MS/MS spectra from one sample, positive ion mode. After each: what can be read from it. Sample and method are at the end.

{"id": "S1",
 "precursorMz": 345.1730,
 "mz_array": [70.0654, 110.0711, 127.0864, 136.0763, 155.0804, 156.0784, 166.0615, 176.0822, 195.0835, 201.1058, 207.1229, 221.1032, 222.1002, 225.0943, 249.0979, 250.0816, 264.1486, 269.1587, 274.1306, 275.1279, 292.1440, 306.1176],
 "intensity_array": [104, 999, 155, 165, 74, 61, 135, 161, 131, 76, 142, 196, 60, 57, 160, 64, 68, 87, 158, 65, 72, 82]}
Low-mass fragments fit 136.0763 C8H10NO+, 70.0654 C4H8N+. Commonly read as 136.0763 (tyrosine immonium), though other structures fit. No formula scored well. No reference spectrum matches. Retention 58 s.

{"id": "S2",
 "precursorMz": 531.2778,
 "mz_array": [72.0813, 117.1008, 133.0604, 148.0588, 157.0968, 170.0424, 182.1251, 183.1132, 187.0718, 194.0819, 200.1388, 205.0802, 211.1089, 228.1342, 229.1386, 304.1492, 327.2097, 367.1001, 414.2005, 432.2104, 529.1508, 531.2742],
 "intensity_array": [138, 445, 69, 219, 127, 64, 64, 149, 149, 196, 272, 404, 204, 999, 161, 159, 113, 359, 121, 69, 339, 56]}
Low-mass fragments fit 117.1008 C5H13N2O+, 72.0813 C4H10N+. No formula scored well. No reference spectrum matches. Retention 61 s.

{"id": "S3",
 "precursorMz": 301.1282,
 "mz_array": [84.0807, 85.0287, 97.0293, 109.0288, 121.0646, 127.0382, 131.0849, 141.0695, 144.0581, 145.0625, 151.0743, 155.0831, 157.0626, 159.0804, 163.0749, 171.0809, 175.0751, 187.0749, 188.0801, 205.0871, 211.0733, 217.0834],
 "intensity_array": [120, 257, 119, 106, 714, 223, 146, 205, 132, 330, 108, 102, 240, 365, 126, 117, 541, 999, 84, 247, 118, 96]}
Neutral losses: C6H12O6 to 121.0646. Low-mass fragments fit 131.0849 C10H11+, 109.0288 C6H5O2+, 97.0293 C5H5O2+, 85.0287 C4H5O2+, 84.0807 C5H10N+. Candidate ion formulas, none certain: C15H17N4O3+ (score 0.21, explains 88%). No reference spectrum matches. Retention 70 s.

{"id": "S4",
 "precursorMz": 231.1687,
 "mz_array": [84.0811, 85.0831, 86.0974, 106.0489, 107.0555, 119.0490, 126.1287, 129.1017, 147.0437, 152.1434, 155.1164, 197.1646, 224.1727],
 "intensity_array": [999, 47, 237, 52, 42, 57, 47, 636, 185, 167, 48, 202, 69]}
Tentative composition C11H23N2O3+. Likely class: Carboxylic acids and derivatives. Estimated probability 0.55. Retention 73 s.
Fragment ions: 84.0811 = C5H10N+ loss of C6H13NO3; 86.0974 = C5H12N+ loss of C6H11NO3; 106.0489 = C3H8NO3+ loss of C8H15N; 119.0490 = C8H7O+ loss of C3H16N2O2; 152.1434 = C10H18N+ loss of CH5NO3; 155.1164 = C8H15N2O+ loss of C3H8O2

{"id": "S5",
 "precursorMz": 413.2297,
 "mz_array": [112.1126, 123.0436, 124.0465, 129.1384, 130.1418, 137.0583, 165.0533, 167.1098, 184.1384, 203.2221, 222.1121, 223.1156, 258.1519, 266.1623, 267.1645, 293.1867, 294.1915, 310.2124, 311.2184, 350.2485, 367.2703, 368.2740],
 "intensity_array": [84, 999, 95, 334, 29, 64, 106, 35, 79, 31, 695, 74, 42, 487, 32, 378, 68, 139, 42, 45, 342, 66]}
Low-mass fragments fit 129.1384 C7H17N2+, 112.1126 C7H14N+. Candidate ion formulas, none certain: C19H30N6NaO3+ (score 0.23, explains 81%). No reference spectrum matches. Retention 97 s.

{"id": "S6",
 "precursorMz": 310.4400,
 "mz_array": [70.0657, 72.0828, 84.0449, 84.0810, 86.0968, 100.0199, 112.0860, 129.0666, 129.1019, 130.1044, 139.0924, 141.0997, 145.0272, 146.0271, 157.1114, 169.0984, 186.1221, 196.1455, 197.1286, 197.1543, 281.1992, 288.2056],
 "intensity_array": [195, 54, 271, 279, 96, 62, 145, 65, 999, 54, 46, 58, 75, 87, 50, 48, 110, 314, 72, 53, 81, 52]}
Low-mass fragments fit 86.0968 C5H12N+, 84.0810 C5H10N+, 84.0449 C4H6NO+, 70.0657 C4H8N+. Commonly read as 84.0810 (lysine or pipecolate immonium), 84.0449 (glutamate or glutamine fragment), 70.0657 (proline immonium), though other structures fit. No formula scored well. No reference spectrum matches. Retention 135 s.

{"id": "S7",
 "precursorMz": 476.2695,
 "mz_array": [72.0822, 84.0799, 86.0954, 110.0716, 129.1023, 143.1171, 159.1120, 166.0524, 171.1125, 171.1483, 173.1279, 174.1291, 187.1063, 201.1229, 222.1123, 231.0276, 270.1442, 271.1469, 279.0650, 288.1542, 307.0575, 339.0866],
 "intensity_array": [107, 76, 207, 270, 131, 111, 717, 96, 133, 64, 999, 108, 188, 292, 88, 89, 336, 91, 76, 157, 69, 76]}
Low-mass fragments fit 86.0954 C5H12N+, 84.0799 C5H10N+. Commonly read as 86.0954 (leucine or isoleucine immonium), though other structures fit. No formula scored well. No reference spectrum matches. Retention 149 s.

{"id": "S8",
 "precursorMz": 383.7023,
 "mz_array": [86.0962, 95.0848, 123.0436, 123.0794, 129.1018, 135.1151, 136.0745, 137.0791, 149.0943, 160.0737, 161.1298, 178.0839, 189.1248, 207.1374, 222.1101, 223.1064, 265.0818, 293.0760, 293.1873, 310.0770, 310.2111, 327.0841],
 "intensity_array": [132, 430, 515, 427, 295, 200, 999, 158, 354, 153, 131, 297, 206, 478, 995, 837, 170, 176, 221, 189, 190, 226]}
Low-mass fragments fit 95.0848 C7H11+, 86.0962 C5H12N+. No formula scored well. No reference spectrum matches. Retention 162 s.

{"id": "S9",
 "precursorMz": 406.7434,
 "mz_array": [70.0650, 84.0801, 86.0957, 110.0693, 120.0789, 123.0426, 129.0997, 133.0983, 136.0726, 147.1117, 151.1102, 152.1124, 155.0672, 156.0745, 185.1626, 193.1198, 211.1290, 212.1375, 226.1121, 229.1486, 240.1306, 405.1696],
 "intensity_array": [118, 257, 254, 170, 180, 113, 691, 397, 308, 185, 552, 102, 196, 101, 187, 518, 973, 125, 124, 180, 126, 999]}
Low-mass fragments fit 147.1117 C6H15N2O2+, 86.0957 C5H12N+, 84.0801 C5H10N+, 70.0650 C4H8N+. Commonly read as 86.0957 (leucine or isoleucine immonium), 84.0801 (lysine or pipecolate immonium), though other structures fit. No formula scored well. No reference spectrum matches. Retention 171 s.

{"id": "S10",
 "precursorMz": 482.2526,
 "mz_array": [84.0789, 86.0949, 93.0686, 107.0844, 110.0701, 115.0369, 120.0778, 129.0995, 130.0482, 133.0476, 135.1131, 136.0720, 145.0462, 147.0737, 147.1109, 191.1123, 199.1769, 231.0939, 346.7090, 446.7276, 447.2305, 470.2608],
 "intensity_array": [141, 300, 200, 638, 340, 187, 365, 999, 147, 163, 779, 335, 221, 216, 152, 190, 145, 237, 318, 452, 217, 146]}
Low-mass fragments fit 86.0949 C5H12N+. Commonly read as 86.0949 (leucine or isoleucine immonium), though other structures fit. No formula scored well. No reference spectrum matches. Retention 185 s.

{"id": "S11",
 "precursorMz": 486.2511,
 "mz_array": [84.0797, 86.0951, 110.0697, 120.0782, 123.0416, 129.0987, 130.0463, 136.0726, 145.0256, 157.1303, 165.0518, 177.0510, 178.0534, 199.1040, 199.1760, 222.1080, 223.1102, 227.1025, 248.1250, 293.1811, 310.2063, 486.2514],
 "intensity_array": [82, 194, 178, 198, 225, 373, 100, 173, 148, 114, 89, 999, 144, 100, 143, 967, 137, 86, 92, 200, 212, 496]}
Low-mass fragments fit 86.0951 C5H12N+, 84.0797 C5H10N+. Commonly read as 86.0951 (leucine or isoleucine immonium), though other structures fit. No formula scored well. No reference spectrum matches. Retention 190 s.

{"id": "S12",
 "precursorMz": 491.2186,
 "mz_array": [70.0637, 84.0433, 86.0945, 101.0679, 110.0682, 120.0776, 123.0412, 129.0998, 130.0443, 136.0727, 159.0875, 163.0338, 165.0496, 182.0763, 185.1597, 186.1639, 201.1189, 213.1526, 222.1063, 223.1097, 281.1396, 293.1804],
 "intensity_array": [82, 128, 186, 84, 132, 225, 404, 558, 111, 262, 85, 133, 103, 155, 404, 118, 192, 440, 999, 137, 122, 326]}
Tentative composition C26H32N2NaO6+. Another ion of the same compound would help confirm this. Retention 192 s.

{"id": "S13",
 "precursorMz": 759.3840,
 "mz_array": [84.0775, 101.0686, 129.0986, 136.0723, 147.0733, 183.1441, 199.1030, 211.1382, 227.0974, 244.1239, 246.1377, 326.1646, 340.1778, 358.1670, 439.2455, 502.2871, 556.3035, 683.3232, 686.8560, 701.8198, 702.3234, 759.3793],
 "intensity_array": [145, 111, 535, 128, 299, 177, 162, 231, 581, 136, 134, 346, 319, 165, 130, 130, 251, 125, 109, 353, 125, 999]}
Neutral losses: C8H13NO5 to 556.3035. No formula scored well. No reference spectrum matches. Retention 196 s.

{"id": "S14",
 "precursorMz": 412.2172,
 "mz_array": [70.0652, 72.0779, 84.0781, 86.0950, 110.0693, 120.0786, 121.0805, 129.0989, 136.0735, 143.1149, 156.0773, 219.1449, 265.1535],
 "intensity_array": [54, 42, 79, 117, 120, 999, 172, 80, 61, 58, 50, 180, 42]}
Low-mass fragments fit 86.0950 C5H12N+, 70.0652 C4H8N+. No formula scored well. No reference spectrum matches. Retention 221 s.

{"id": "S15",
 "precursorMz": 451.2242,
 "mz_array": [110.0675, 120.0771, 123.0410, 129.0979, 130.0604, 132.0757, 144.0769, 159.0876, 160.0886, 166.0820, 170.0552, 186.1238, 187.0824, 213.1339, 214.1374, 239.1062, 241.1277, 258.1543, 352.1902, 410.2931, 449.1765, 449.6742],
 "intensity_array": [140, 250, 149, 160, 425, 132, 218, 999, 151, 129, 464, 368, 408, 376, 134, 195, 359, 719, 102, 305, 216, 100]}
No formula scored well. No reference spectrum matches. Retention 232 s.

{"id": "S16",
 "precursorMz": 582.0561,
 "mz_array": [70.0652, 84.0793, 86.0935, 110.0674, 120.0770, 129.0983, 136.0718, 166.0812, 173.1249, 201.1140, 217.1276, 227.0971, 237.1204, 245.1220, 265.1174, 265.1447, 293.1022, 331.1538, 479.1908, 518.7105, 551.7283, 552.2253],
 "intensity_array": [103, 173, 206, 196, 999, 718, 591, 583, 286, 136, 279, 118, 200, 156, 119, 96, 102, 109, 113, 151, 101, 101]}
Low-mass fragments fit 84.0793 C5H10N+, 70.0652 C4H8N+. Commonly read as 84.0793 (lysine or pipecolate immonium), though other structures fit. No formula scored well. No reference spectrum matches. Retention 248 s.

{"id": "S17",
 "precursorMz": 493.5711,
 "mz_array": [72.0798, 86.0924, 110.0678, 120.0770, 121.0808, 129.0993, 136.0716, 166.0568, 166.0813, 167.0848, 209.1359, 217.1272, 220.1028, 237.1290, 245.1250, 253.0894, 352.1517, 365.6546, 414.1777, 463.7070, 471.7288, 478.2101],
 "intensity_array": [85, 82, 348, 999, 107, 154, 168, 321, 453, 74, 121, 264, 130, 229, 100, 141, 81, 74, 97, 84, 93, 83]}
Low-mass fragments fit 72.0798 C4H10N+. No formula scored well. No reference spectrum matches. Retention 251 s.

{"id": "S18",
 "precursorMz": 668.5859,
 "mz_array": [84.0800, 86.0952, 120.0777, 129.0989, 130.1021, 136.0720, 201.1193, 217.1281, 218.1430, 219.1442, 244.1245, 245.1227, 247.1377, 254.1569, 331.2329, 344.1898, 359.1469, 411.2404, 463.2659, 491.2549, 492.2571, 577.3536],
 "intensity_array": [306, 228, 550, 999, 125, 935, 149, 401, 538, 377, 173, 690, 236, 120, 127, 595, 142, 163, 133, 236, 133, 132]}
Low-mass fragments fit 86.0952 C5H12N+, 84.0800 C5H10N+. Commonly read as 86.0952 (leucine or isoleucine immonium), 84.0800 (lysine or pipecolate immonium), though other structures fit. No formula scored well. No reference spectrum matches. Retention 264 s.

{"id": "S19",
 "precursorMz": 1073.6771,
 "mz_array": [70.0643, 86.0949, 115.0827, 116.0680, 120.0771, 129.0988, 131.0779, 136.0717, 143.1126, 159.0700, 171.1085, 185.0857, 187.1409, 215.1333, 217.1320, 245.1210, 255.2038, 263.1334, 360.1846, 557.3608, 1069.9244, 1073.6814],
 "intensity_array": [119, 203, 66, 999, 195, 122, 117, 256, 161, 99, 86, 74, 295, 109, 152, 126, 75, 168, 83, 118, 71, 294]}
Low-mass fragments fit 86.0949 C5H12N+, 70.0643 C4H8N+. Commonly read as 86.0949 (leucine or isoleucine immonium), though other structures fit. No formula scored well. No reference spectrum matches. Retention 272 s.

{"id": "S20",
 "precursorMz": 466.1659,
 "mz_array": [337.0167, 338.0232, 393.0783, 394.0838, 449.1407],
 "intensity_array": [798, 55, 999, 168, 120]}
Neutral losses: NH3 to 449.1407. Candidate ion formulas, none certain: C26H28NO5S+ (score 0.22, explains 100%); C29H25ClN3O+ (score 0.19, explains 100%). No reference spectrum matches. Retention 307 s.

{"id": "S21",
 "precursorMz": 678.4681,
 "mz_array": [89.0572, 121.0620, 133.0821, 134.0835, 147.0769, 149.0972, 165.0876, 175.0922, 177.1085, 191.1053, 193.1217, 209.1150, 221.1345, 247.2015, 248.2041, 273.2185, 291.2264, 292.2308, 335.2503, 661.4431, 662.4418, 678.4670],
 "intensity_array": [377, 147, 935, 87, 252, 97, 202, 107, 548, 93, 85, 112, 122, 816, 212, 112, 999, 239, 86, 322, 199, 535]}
Neutral losses: NH3 to 661.4431. No formula scored well. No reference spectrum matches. Retention 426 s.

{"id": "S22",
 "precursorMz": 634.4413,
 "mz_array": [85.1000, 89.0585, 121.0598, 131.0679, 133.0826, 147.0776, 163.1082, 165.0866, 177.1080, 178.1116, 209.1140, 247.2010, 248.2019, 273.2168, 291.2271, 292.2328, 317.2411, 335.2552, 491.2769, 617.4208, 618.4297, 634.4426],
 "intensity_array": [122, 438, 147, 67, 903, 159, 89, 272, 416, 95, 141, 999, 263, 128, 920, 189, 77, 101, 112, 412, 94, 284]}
Low-mass fragments fit 89.0585 C4H9O2+, 85.1000 C6H13+. Commonly read as 89.0585 (polyethylene glycol unit), though other structures fit. No formula scored well. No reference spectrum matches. Retention 427 s.

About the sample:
Sample origin: Solanum tuberosum
MS platform: maXis
Preparation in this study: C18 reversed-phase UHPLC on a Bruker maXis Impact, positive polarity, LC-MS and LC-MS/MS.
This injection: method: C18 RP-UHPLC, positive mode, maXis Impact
Study: Food potato 2018
